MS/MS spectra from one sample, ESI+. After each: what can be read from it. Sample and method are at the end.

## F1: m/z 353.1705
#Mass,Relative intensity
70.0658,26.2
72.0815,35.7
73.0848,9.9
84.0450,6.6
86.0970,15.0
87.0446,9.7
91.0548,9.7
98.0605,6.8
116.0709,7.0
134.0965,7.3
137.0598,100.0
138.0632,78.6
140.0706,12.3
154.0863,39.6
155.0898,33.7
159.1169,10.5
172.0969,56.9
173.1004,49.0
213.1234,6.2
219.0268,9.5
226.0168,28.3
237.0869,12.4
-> Low-mass fragments fit 172.0969 C8H14NO3+, 159.1169 C12H15+, 154.0863 C8H12NO2+, 140.0706 C7H10NO2+, 134.0965 C9H12N+, 116.0709 C5H10NO2+, 98.0605 C5H8NO+, 91.0548 C7H7+, 87.0446 C4H7O2+, 86.0970 C5H12N+, 84.0450 C4H6NO+. Commonly read as 86.0970 (leucine or isoleucine immonium), though other structures fit. RT = 527 s

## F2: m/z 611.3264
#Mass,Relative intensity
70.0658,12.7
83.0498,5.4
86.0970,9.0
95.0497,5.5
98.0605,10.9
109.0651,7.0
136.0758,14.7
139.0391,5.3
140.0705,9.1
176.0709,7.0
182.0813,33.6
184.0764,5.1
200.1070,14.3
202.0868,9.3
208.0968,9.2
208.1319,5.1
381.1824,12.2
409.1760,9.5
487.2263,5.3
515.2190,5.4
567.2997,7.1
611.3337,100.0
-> Low-mass fragments fit 140.0705 C7H10NO2+, 139.0391 C7H7O3+, 136.0758 C8H10NO+, 109.0651 C7H9O+, 98.0605 C5H8NO+, 95.0497 C6H7O+, 86.0970 C5H12N+, 83.0498 C5H7O+. Commonly read as 136.0758 (tyrosine immonium), 86.0970 (leucine or isoleucine immonium), though other structures fit. Ranked ion formulas (unconfirmed): C33H47N4O5S+ (90% of fragment height). RT = 530 s

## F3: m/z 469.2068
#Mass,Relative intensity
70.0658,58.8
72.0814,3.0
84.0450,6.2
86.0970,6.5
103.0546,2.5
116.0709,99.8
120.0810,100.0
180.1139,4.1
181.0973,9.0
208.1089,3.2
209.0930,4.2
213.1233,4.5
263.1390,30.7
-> Low-mass fragments fit 120.0810 C8H10N+, 116.0709 C5H10NO2+, 86.0970 C5H12N+, 84.0450 C4H6NO+. Commonly read as 120.0810 (phenylalanine immonium), though other structures fit. RT = 530 s

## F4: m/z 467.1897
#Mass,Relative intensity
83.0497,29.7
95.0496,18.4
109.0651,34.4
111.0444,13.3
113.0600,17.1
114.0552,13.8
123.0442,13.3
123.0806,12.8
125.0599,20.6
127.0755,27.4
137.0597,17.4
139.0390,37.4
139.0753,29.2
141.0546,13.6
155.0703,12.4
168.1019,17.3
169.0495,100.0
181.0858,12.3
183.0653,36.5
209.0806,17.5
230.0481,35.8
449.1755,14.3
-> Ion formula probably C23H31O10+. Estimated probability 0.77. RT = 533 s.
Peak assignments: 209.0806 C11H13O4+; 183.0653 C9H11O4+; 181.0858 C10H13O3+; 169.0495 C8H9O4+; 155.0703 C8H11O3+; 141.0546 C7H9O3+; 139.0753 C8H11O2+; 139.0390 C7H7O3+; 137.0597 C8H9O2+; 127.0755 C7H11O2+; 125.0599 C7H9O2+; 123.0806 C8H11O+; 123.0442 C7H7O2+; 113.0600 C6H9O2+; 111.0444 C6H7O2+; 109.0651 C7H9O+; 95.0496 C6H7O+; 83.0497 C5H7O+

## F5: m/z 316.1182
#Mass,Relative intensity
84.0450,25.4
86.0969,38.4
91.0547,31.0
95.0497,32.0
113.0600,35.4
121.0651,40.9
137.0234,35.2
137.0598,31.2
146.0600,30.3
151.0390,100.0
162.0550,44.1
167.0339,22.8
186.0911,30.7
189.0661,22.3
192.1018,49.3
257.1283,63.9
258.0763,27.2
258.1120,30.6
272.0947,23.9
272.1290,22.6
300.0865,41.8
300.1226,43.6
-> Ion formula probably C17H18NO5+. Estimated probability 0.57. RT = 534 s.
Peak assignments: 300.0865 C16H14NO5+ (loss of CH4); 272.1290 C16H18NO3+ (loss of CO2); 258.1120 C15H16NO3+ (loss of C2H2O2); 258.0763 C14H12NO4+ (loss of C3H6O); 192.1018 C11H14NO2+; 186.0911 C12H12NO+; 167.0339 C8H7O4+; 162.0550 C9H8NO2+; 151.0390 C8H7O3+; 146.0600 C9H8NO+; 137.0598 C8H9O2+; 137.0234 C7H5O3+; 121.0651 C8H9O+; 113.0600 C6H9O2+; 95.0497 C6H7O+; 91.0547 C7H7+; 86.0969 C5H12N+; 84.0450 C4H6NO+

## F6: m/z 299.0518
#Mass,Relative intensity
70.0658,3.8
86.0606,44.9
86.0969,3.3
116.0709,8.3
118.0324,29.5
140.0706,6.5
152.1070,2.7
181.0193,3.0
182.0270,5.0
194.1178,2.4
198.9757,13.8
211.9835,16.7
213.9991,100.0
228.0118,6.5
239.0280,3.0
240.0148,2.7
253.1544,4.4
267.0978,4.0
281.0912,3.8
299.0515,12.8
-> C12H15N2O3S2+; most likely C12H14N2O3S2 as [M+H]+. No structure assigned. Estimated probability 0.82. RT = 540 s.
Peak assignments: 299.0515 C12H15N2O3S2+ precursor; 213.9991 C8H8NO2S2+ (loss of C4H7NO); 211.9835 C8H6NO2S2+ (loss of C4H9NO); 198.9757 C7H5NO2S2+•; 182.0270 C8H8NO2S+; 140.0706 C7H10NO2+; 118.0324 C4H8NOS+; 116.0709 C5H10NO2+; 86.0606 C4H8NO+

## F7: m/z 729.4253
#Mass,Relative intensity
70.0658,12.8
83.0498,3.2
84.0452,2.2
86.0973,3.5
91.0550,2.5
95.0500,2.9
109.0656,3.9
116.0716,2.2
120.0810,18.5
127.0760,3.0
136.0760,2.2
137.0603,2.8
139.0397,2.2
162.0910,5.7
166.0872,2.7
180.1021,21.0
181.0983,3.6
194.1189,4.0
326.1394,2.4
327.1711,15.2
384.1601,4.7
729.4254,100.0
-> Low-mass fragments fit 137.0603 C8H9O2+, 136.0760 C8H10NO+, 127.0760 C7H11O2+, 120.0810 C8H10N+. Commonly read as 120.0810 (phenylalanine immonium), though other structures fit. RT = 540 s

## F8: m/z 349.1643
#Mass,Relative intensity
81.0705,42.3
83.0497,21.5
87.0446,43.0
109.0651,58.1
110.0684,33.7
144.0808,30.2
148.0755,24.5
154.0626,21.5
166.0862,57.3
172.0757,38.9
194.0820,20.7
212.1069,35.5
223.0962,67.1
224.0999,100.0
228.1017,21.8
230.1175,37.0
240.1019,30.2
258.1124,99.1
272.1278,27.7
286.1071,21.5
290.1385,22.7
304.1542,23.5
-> Low-mass fragments fit 148.0755 C9H10NO+, 144.0808 C10H10N+, 109.0651 C7H9O+, 87.0446 C4H7O2+, 83.0497 C5H7O+, 81.0705 C6H9+. RT = 546 s

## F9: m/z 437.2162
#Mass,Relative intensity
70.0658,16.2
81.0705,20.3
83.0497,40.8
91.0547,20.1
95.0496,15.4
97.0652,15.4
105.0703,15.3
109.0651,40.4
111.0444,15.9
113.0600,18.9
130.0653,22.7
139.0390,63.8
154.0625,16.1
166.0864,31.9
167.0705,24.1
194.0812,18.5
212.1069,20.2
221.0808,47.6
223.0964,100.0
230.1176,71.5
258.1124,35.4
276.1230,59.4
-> Low-mass fragments fit 167.0705 C9H11O3+, 139.0390 C7H7O3+, 130.0653 C9H8N+, 113.0600 C6H9O2+, 111.0444 C6H7O2+, 109.0651 C7H9O+, 105.0703 C8H9+, 97.0652 C6H9O+, 95.0496 C6H7O+, 91.0547 C7H7+, 83.0497 C5H7O+, 81.0705 C6H9+. Commonly read as 130.0653 (indole methylene), 91.0547 (benzyl or tropylium), though other structures fit. RT = 549 s

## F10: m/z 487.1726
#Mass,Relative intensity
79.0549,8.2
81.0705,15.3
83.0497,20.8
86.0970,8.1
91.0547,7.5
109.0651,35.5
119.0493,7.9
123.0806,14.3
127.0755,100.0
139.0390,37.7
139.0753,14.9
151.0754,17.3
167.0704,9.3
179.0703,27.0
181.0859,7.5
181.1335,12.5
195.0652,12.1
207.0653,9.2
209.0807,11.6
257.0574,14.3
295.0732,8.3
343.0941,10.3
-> Low-mass fragments fit 139.0390 C7H7O3+, 127.0755 C7H11O2+, 123.0806 C8H11O+, 109.0651 C7H9O+, 91.0547 C7H7+, 86.0970 C5H12N+, 83.0497 C5H7O+, 81.0705 C6H9+. RT = 550 s

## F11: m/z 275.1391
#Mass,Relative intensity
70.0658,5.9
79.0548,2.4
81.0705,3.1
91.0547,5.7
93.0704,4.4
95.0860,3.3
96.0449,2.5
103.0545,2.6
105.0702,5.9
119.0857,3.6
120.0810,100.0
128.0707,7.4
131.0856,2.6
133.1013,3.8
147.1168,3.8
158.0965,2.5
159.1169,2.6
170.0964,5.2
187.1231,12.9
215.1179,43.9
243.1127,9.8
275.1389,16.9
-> C15H19N2O3+; most likely C15H18N2O3 as [M+H]+. No structure assigned. Likely class: Carboxylic acids and derivatives. Estimated probability 0.84. RT = 553 s.
Peak assignments: 275.1389 C15H19N2O3+ precursor; 243.1127 C14H15N2O2+ (loss of CH4O); 215.1179 C13H15N2O+ (loss of C2H4O2); 187.1231 C12H15N2+ (loss of C3H4O3); 170.0964 C12H12N+; 128.0707 C6H10NO2+; 120.0810 C8H10N+; 105.0702 C8H9+; 93.0704 C7H9+; 91.0547 C7H7+; 70.0658 C4H8N+
Structure candidates for C15H18N2O3 [M+H]+, most likely first: Gallaecimonamide C, COC12CCCN1C(=O)C(Cc1ccccc1)NC2=O 0.42; COC1CCC2C(=O)NC(Cc3ccccc3)C(=O)N12 (in silico) 0.05; COC(=O)C1CCC2NC(Cc3ccccc3)C(=O)N21 0.05; something else 0.48

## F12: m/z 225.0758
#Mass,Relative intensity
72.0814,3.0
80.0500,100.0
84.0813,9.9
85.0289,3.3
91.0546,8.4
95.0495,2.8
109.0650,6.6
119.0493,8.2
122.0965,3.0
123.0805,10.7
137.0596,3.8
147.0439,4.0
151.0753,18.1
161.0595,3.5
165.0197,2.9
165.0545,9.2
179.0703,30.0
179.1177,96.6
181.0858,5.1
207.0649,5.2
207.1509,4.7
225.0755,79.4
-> Ion formula probably C11H13O5+. Some main peaks are unassigned, so the spectrum may be mixed. RT = 555 s

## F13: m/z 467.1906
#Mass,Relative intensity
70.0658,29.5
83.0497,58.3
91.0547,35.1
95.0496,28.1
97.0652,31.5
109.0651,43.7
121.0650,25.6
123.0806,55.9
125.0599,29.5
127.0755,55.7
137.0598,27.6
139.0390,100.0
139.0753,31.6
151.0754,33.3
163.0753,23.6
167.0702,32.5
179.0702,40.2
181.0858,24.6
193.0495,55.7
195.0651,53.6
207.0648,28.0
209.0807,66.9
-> Low-mass fragments fit 139.0390 C7H7O3+, 127.0755 C7H11O2+, 125.0599 C7H9O2+, 123.0806 C8H11O+, 121.0650 C8H9O+, 109.0651 C7H9O+, 97.0652 C6H9O+, 95.0496 C6H7O+, 91.0547 C7H7+, 83.0497 C5H7O+. Commonly read as 91.0547 (benzyl or tropylium), though other structures fit. RT = 559 s

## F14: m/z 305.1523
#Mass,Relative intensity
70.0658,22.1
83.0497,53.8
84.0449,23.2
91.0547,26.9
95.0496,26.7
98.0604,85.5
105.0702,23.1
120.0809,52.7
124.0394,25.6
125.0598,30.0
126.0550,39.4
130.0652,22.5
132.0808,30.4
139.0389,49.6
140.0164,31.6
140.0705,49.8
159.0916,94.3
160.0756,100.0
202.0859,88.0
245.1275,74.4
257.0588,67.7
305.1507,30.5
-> Low-mass fragments fit 159.0916 C10H11N2+, 140.0705 C7H10NO2+, 132.0808 C9H10N+, 130.0652 C9H8N+, 126.0550 C6H8NO2+, 125.0598 C7H9O2+, 120.0809 C8H10N+, 105.0702 C8H9+, 98.0604 C5H8NO+, 95.0496 C6H7O+, 91.0547 C7H7+, 84.0449 C4H6NO+, 83.0497 C5H7O+. Commonly read as 159.0916 (tryptophan immonium), 130.0652 (indole methylene), 120.0809 (phenylalanine immonium), though other structures fit. RT = 559 s

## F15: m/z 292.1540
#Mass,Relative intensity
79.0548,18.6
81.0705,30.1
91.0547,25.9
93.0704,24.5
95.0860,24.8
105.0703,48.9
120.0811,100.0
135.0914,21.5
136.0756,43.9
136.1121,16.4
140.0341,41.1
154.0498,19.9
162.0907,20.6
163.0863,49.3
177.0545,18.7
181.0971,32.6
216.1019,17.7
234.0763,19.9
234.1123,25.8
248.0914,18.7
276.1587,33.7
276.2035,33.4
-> Ion formula probably C16H22NO4+. Estimated probability 0.60. RT = 560 s.
Peak assignments: 248.0914 C13H14NO4+ (loss of C3H8); 234.1123 C13H16NO3+ (loss of C3H6O); 234.0763 C12H12NO4+ (loss of C4H10); 216.1019 C13H14NO2+ (loss of C3H8O2); 177.0545 C10H9O3+; 162.0907 C10H12NO+; 154.0498 C7H8NO3+; 140.0341 C6H6NO3+; 136.1121 C9H14N+; 136.0756 C8H10NO+; 120.0811 C8H10N+; 105.0703 C8H9+; 95.0860 C7H11+; 93.0704 C7H9+; 91.0547 C7H7+; 81.0705 C6H9+; 79.0548 C6H7+

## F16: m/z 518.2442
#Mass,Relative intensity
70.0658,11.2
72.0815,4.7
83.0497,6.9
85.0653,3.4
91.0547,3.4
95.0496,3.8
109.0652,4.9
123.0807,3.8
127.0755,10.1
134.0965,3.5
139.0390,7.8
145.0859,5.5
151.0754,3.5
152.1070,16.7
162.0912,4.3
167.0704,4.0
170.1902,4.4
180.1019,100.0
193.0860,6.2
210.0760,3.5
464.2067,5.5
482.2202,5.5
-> Ranked ion formulas (unconfirmed): C20H40NO14+ (82% of fragment height); C33H32N3O3+ (78% of fragment height). If C20H40NO14+: main product ions: 193.0860 C11H13O3+, 180.1019 C10H14NO2+, 170.1902 C11H24N+, 167.0704 C9H11O3+, 162.0912 C10H12NO+, 152.1070 C9H14NO+, 145.0859 C7H13O3+, 139.0390 C7H7O3+, 127.0755 C7H11O2+, 109.0652 C7H9O+, 83.0497 C5H7O+. RT = 562 s

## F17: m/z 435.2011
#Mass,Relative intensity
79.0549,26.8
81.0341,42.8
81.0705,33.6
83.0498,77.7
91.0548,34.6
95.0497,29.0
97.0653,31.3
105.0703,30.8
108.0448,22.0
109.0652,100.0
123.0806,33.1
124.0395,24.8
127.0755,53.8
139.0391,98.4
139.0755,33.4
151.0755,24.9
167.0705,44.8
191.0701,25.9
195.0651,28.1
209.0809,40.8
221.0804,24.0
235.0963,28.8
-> Low-mass fragments fit 167.0705 C9H11O3+, 151.0755 C9H11O2+, 139.0391 C7H7O3+, 127.0755 C7H11O2+, 124.0395 C6H6NO2+, 123.0806 C8H11O+, 109.0652 C7H9O+, 108.0448 C6H6NO+, 105.0703 C8H9+, 97.0653 C6H9O+, 95.0497 C6H7O+, 91.0548 C7H7+, 83.0498 C5H7O+, 81.0705 C6H9+. Commonly read as 91.0548 (benzyl or tropylium), though other structures fit. RT = 563 s

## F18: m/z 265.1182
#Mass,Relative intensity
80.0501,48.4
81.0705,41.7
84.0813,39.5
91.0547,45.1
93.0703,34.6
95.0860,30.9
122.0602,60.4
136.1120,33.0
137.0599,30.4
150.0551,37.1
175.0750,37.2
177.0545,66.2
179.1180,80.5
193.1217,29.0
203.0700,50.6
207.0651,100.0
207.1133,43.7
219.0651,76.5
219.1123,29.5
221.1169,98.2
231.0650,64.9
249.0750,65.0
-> C13H17N2O4+; most likely C13H16N2O4 as [M+H]+. No structure assigned. Estimated probability 0.83. RT = 567 s.
Peak assignments: 219.1123 C12H15N2O2+ (loss of CH2O2); 219.0651 C12H11O4+ (loss of CH6N2); 207.1133 C11H15N2O2+ (loss of C2H2O2); 207.0651 C11H11O4+ (loss of C2H6N2); 203.0700 C12H11O3+ (loss of CH6N2O); 193.1217 C12H17O2+ (loss of CN2O2); 179.1180 C10H15N2O+ (loss of C3H2O3); 177.0545 C10H9O3+ (loss of C3H8N2O); 175.0750 C11H11O2+ (loss of C2H6N2O2); 150.0551 C8H8NO2+; 137.0599 C8H9O2+; 136.1120 C9H14N+; 122.0602 C7H8NO+; 95.0860 C7H11+; 93.0703 C7H9+; 91.0547 C7H7+; 84.0813 C5H10N+; 81.0705 C6H9+; 80.0501 C5H6N+

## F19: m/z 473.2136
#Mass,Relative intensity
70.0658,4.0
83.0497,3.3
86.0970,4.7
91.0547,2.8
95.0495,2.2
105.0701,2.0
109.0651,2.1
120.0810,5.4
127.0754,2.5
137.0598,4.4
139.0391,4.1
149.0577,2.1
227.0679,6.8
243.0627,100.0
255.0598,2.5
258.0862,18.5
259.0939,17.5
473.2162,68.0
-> C24H34NaO8+; most likely C24H34O8 as [M+Na]+. No structure assigned. Estimated probability 0.79. RT = 568 s.
Peak assignments: 473.2162 C24H34NaO8+ precursor; 259.0939 C13H16NaO4+; 258.0862 C13H15NaO4+•; 243.0627 C12H12NaO4+; 227.0679 C12H12NaO3+; 139.0391 C7H7O3+; 137.0598 C8H9O2+

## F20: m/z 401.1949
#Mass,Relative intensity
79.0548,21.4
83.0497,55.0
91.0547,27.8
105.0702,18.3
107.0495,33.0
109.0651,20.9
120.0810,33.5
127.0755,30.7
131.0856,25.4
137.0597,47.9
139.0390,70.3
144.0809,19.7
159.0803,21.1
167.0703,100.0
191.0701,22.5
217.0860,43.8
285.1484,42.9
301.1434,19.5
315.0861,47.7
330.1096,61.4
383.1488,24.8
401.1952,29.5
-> Low-mass fragments fit 159.0803 C11H11O+, 144.0809 C10H10N+, 139.0390 C7H7O3+, 131.0856 C10H11+, 127.0755 C7H11O2+, 120.0810 C8H10N+, 109.0651 C7H9O+, 107.0495 C7H7O+, 105.0702 C8H9+, 91.0547 C7H7+, 83.0497 C5H7O+, 79.0548 C6H7+. Commonly read as 120.0810 (phenylalanine immonium), 91.0547 (benzyl or tropylium), though other structures fit. RT = 568 s

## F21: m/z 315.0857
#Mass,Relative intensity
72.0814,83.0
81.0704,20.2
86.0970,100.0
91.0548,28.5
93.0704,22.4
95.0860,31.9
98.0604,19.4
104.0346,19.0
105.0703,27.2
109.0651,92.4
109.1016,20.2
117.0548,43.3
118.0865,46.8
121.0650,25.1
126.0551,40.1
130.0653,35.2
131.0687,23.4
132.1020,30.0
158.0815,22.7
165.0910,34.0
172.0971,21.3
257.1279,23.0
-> Low-mass fragments fit 172.0971 C8H14NO3+, 158.0815 C7H12NO3+, 132.1020 C6H14NO2+, 130.0653 C9H8N+, 126.0551 C6H8NO2+, 121.0650 C8H9O+, 118.0865 C5H12NO2+, 117.0548 C5H9O3+, 109.1016 C8H13+, 109.0651 C7H9O+, 105.0703 C8H9+, 104.0346 C3H6NO3+, 98.0604 C5H8NO+, 95.0860 C7H11+, 93.0704 C7H9+, 91.0548 C7H7+, 86.0970 C5H12N+, 81.0704 C6H9+. Commonly read as 130.0653 (indole methylene), 91.0548 (benzyl or tropylium), though other structures fit. RT = 570 s

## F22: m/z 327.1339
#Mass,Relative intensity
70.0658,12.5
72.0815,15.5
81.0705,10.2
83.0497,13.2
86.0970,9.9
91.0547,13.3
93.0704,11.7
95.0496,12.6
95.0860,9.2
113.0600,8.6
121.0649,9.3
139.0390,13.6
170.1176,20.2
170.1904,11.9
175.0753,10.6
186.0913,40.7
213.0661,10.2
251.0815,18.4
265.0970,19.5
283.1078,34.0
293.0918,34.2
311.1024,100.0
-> Ion formula probably C18H19N2O4+. This spectrum alone may not be enough to confirm it. Estimated probability 0.68. RT = 571 s.
Peak assignments: 311.1024 C17H15N2O4+ (loss of CH4); 293.0918 C17H13N2O3+ (loss of CH6O); 283.1078 C16H15N2O3+ (loss of C2H4O); 265.0970 C16H13N2O2+ (loss of C2H6O2); 251.0815 C15H11N2O2+ (loss of C3H8O2); 213.0661 C12H9N2O2+; 186.0913 C12H12NO+; 175.0753 C11H11O2+; 139.0390 C7H7O3+; 121.0649 C8H9O+; 113.0600 C6H9O2+; 95.0860 C7H11+; 95.0496 C6H7O+; 93.0704 C7H9+; 91.0547 C7H7+; 86.0970 C5H12N+; 83.0497 C5H7O+; 81.0705 C6H9+; 72.0815 C4H10N+; 70.0658 C4H8N+
Structure candidates for C18H18N2O4 [M+H]+, most likely first: O=C1NC(Cc2ccc(O)cc2)C(=O)NC1Cc1ccc(O)cc1 0.49; something else 0.51

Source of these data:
Study organism: Streptomyces
Acquired on: Q Exactive
Genotype: wild type
Extract: methanol
Title: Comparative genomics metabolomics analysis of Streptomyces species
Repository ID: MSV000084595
